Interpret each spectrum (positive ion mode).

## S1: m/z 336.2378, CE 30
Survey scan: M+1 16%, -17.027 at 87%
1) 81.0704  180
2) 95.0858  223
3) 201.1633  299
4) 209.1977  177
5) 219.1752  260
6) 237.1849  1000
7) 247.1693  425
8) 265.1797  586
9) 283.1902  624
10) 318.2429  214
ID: Likely formula C16H30O6 ([M+NH4]+, ion C16H34NO6+). Class: Fatty Acyls. Confidence 0.89. Observed at 714 s.
Peak assignments: 283.1902 C16H27O4+; 265.1797 C16H25O3+; 247.1693 C16H23O2+; 237.1849 C15H25O2+; 219.1752 C15H23O+; 201.1633 C15H21+; 95.0858 C7H11+; 81.0704 C6H9+
Chance of each structure for C16H30O6 [M+NH4]+: 7,8-dihydroxyhexadecanedioic acid, O=C(O)CCCCCCCC(O)C(O)CCCCCC(=O)O (0.14); none of these (0.86)

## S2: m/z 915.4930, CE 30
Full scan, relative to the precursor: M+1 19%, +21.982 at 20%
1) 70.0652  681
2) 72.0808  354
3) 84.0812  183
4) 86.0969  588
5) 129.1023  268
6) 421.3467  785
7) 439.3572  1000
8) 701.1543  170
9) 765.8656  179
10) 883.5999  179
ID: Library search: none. No formula scored well. Low-mass fragments fit 129.1023 C6H13N2O+, 86.0969 C5H12N+, 84.0812 C5H10N+, 72.0808 C4H10N+, 70.0652 C4H8N+. Observed at 721 s.

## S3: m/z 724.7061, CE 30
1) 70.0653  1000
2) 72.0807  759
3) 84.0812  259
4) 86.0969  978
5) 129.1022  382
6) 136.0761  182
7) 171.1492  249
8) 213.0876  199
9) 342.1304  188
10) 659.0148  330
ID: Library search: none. No formula scored well. Low-mass fragments fit 171.1492 C9H19N2O+, 136.0761 C8H10NO+, 129.1022 C6H13N2O+, 86.0969 C5H12N+, 84.0812 C5H10N+, 72.0807 C4H10N+, 70.0653 C4H8N+. The spectrum may be mixed. Observed at 696 s.

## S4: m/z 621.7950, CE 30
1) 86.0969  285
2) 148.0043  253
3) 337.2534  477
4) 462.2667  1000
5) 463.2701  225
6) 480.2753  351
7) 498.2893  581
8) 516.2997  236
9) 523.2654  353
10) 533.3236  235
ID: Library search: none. No formula scored well. Low-mass fragments fit 86.0969 C5H12N+. Observed at 701 s.

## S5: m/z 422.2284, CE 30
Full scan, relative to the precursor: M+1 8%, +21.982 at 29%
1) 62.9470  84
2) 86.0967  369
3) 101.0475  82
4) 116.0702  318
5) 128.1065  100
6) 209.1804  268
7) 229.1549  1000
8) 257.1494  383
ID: Likely formula C21H31N3O6 ([M+H]+, ion C21H32N3O6+). Class: Carboxylic acids and derivatives. Confidence 0.89. Observed at 710 s.
Peak assignments: 257.1494 C12H21N2O4+; 229.1549 C11H21N2O3+; 128.1065 C7H14NO+; 116.0702 C5H10NO2+; 86.0967 C5H12N+

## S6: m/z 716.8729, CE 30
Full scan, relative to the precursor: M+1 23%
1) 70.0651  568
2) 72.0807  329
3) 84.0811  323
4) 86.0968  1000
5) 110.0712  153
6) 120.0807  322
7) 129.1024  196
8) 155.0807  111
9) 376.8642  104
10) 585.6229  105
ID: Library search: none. No formula scored well. Low-mass fragments fit 129.1024 C6H13N2O+, 120.0807 C8H10N+, 110.0712 C5H8N3+, 86.0968 C5H12N+, 84.0811 C5H10N+, 72.0807 C4H10N+, 70.0651 C4H8N+. Observed at 726 s.

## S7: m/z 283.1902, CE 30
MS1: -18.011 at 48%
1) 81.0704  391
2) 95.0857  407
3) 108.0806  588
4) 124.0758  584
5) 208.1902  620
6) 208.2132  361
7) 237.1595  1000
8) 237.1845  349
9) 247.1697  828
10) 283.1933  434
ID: Best ion formula, uncertain: C16H27O4+. Confidence 0.59. Observed at 715 s.
Peak assignments: 283.1933 C16H27O4+ precursor; 247.1697 C16H23O2+; 237.1845 C15H25O2+; 95.0857 C7H11+; 81.0704 C6H9+

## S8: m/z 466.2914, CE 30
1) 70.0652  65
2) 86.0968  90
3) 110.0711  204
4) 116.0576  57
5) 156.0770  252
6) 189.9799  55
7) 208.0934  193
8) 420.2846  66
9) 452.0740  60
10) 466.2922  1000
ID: Best ion formula, uncertain: C24H40N3O6+. Confidence 0.74. Observed at 689 s.
Peak assignments: 466.2922 C24H40N3O6+ precursor; 208.0934 C6H14N3O5+; 156.0770 C6H10N3O2+; 110.0711 C5H8N3+; 86.0968 C5H12N+; 70.0652 C4H8N+
Chance of each structure for C24H39N3O6 [M+H]+: COC1=CC(=O)N(C(=O)C2CCCN2C(=O)C(C(C)C)N(C)C(=O)C(O)C(C)C)C1C(C)C (0.12); C=CC1CC1(NC(=O)C1CCCN1C(=O)C(NC(=O)OC(C)(C)C)C(C)(C)C)C(=O)OCC (0.04); CCC(C)C(O)C(=O)NC(C(=O)N1CCCC1C(=O)N1C(=O)C=C(OC)C1C(C)C)C(C)C (0.03); none of these (0.81)

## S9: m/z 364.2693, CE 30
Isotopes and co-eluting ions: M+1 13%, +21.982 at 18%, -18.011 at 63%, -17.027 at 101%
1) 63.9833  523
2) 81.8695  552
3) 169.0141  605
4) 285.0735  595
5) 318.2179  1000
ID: Composition C18H38NO6+; not identified further. Another ion of the same compound would help confirm this. Some main peaks are unassigned, so the spectrum may be mixed. Observed at 712 s.

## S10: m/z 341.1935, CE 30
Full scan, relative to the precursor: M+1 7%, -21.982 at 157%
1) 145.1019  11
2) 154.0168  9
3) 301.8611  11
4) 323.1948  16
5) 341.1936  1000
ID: Composition C16H30NaO6+; not identified further. Another ion of the same compound would help confirm this. Observed at 713 s.

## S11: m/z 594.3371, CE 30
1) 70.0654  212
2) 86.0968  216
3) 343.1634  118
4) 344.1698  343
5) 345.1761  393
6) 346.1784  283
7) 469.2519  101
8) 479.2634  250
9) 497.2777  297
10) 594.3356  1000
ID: Best ion formula, uncertain: C33H45N4O6+. Class: Tetrapyrroles and derivatives. What was isolated is the M+1 isotope of that ion. Confidence 0.84. Observed at 725 s.

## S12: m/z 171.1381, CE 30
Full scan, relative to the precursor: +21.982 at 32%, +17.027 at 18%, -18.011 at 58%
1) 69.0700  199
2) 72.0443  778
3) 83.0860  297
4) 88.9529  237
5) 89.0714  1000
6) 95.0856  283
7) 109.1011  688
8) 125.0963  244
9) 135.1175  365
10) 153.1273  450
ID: Likely formula C10H18O2 ([M+H]+, ion C10H19O2+). Confidence 0.94. Observed at 709 s.
Peak assignments: 153.1273 C10H17O+; 135.1175 C10H15+; 125.0963 C8H13O+; 109.1011 C8H13+; 95.0856 C7H11+; 83.0860 C6H11+; 69.0700 C5H9+
Chance of each structure for C10H18O2 [M+H]+: 3-hexenyl butyrate, CCC=CCCOC(=O)CCC (0.23); delta-Decalactone, CCCCCC1CCCC(=O)O1 (0.10); Citronellic acid, CC(C)=CCCC(C)CC(=O)O (0.06); 3Z-Hexenyl isobutyrate, CCC=CCCOC(=O)C(C)C (0.04); none of these (0.57)

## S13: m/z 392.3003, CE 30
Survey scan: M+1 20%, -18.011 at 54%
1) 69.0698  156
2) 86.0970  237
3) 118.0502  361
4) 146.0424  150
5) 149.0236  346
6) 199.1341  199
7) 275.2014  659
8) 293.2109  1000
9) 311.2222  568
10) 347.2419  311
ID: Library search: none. Formula candidates: C20H42NO6+, score 0.86. If C20H42NO6+: peaks explained: 311.2222 C18H31O4+, 293.2109 C18H29O3+, 275.2014 C18H27O2+, 199.1341 C11H19O3+, 69.0698 C5H9+. Mass differences fit C2H7N to 347.2419. Observed at 712 s.

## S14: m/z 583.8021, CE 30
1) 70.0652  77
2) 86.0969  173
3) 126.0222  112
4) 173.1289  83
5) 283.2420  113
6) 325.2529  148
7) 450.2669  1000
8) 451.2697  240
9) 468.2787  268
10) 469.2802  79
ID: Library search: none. No formula scored well. Low-mass fragments fit 173.1289 C8H17N2O2+, 86.0969 C5H12N+, 70.0652 C4H8N+. The spectrum may be mixed. Observed at 689 s.

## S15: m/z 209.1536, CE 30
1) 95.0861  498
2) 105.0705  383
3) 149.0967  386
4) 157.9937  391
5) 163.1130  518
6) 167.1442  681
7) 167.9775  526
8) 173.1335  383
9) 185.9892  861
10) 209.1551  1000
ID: Best ion formula, uncertain: C13H21O2+. Confidence 0.61. The spectrum may be mixed. Observed at 716 s.
Peak assignments: 209.1551 C13H21O2+ precursor; 173.1335 C13H17+; 167.1442 C11H19O+; 149.0967 C10H13O+; 105.0705 C8H9+; 95.0861 C7H11+
Chance of each structure for C13H20O2 [M+H]+: Theaspirone, CC1=CC(=O)CC(C)(C)C12CCC(C)O2 (0.10); none of these (0.90)

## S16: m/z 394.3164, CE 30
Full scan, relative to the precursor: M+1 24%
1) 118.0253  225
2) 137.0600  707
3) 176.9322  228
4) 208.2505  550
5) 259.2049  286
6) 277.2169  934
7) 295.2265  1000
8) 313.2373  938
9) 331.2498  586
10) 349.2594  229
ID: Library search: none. Formula candidates: C20H44NO6+, score 0.85. If C20H44NO6+: main product ions: 349.2594 C18H37O6+, 313.2373 C18H33O4+, 295.2265 C18H31O3+, 277.2169 C18H29O2+, 137.0600 C8H9O2+. Mass differences fit C2H7N to 349.2594. Observed at 695 s.

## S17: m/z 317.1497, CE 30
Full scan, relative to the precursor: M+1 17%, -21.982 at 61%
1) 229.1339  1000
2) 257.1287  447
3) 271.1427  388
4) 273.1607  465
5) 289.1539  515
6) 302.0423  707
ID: Best ion formula, uncertain: C17H21N2O4+. This spectrum alone may not be enough to confirm it. Confidence 0.82. Observed at 709 s.
Peak assignments: 273.1607 C16H21N2O2+; 257.1287 C15H17N2O2+; 229.1339 C14H17N2O+

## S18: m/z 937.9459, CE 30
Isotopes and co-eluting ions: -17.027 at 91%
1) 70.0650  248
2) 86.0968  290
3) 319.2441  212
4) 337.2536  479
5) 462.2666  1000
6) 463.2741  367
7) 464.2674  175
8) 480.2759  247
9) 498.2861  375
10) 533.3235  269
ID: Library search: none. No formula scored well. Low-mass fragments fit 86.0968 C5H12N+, 70.0650 C4H8N+. Observed at 702 s.

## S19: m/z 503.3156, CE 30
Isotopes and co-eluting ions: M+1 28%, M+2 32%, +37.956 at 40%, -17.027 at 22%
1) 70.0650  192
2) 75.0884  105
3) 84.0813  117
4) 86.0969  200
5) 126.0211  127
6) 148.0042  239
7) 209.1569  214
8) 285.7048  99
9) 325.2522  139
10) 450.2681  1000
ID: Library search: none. No formula scored well. Low-mass fragments fit 86.0969 C5H12N+, 84.0813 C5H10N+, 70.0650 C4H8N+. Observed at 723 s.

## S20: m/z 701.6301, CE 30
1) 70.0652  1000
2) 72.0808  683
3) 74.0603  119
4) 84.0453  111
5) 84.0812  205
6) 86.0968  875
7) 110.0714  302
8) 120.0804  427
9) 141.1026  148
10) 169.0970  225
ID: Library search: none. Formula candidates: C43H81N4O3+, score 0.09. Low-mass fragments fit 169.0970 C8H13N2O2+, 141.1026 C7H13N2O+, 120.0804 C8H10N+, 110.0714 C5H8N3+, 86.0968 C5H12N+, 84.0812 C5H10N+, 74.0603 C3H8NO+, 72.0808 C4H10N+, 70.0652 C4H8N+. The spectrum may be mixed. Observed at 688 s.

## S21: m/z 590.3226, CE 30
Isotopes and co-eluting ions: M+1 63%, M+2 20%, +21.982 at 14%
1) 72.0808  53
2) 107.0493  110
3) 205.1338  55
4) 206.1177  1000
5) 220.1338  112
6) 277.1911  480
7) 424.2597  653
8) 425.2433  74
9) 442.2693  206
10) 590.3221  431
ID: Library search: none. Formula candidates: C34H44N3O6+, score 0.40. Low-mass fragments fit 107.0493 C7H7O+, 72.0808 C4H10N+. Observed at 717 s.

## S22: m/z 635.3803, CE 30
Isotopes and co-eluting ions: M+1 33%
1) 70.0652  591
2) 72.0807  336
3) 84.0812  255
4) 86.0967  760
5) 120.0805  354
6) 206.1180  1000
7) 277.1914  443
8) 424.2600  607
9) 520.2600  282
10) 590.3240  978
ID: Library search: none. Formula candidates: C36H51N4O6+, score 0.18. Mass differences fit C2H7N to 590.3240. Low-mass fragments fit 120.0805 C8H10N+, 86.0967 C5H12N+, 84.0812 C5H10N+, 72.0807 C4H10N+, 70.0652 C4H8N+. Observed at 720 s.

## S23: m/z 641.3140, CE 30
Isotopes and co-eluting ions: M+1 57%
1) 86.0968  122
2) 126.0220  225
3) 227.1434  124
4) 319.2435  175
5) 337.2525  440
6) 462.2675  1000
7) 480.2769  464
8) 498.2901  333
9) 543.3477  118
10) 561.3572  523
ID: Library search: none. No formula scored well. Mass differences fit SO3 to 561.3572. Low-mass fragments fit 86.0968 C5H12N+. Observed at 699 s.

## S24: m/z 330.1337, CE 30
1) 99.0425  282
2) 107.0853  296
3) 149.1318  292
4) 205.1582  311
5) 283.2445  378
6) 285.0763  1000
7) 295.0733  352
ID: Best ion formula, uncertain: C18H20NO5+. Observed at 691 s.

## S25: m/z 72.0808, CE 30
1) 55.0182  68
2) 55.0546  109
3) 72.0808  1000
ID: Composition C4H10N+; not identified further. Possibly formed in the source. Confidence 1.00. Observed at 696 s.
Peak assignments: 72.0808 C4H10N+ precursor; 55.0546 C4H7+

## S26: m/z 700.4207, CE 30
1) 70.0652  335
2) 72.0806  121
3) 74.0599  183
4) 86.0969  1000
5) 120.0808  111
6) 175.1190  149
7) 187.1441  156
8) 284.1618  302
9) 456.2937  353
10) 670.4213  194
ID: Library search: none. No formula scored well. Low-mass fragments fit 120.0808 C8H10N+, 86.0969 C5H12N+, 74.0599 C3H8NO+, 72.0806 C4H10N+, 70.0652 C4H8N+. The spectrum may be mixed. Observed at 689 s.

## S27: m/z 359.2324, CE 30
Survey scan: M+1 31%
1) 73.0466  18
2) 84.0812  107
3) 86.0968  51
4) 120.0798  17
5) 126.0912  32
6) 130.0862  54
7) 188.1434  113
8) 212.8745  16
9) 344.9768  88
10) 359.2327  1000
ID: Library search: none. No formula scored well. Low-mass fragments fit 130.0862 C6H12NO2+, 126.0912 C7H12NO+, 86.0968 C5H12N+, 84.0812 C5H10N+. Observed at 716 s.

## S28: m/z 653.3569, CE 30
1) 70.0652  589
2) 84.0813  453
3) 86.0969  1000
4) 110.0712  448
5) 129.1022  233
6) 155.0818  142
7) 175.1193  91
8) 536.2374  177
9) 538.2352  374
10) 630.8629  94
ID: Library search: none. No formula scored well. Low-mass fragments fit 155.0818 C7H11N2O2+, 129.1022 C6H13N2O+, 110.0712 C5H8N3+, 86.0969 C5H12N+, 84.0813 C5H10N+, 70.0652 C4H8N+. Observed at 697 s.

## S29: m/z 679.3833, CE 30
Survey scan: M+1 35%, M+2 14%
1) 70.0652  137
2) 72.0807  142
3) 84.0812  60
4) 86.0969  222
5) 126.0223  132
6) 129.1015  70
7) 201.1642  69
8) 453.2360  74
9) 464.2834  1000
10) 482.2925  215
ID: Likely formula C32H55NO11S ([M+NH4]+, ion C32H59N2O11S+). Observed at 721 s.

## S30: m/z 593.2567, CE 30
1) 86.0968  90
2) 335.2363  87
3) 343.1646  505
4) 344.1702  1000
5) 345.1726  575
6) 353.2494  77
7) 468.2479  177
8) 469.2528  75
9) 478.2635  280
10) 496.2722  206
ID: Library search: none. No formula scored well. Low-mass fragments fit 86.0968 C5H12N+. The spectrum may be mixed. Observed at 726 s.

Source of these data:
Acquired on: Thermo Q Exactive Orbitrap
Preparation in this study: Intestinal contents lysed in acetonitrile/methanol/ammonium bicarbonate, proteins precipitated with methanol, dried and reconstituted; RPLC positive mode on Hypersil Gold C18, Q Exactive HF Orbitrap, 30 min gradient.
This injection: run type: pooled QC; material: Feces; chromatography: Reversed phase; Thermo Hypersil GOLD aQ (100 x 2.1mm,1.9um)
Study: An anaerobic pathogen operates oxidative metabolism to colonize the inflamed intestine
Accession: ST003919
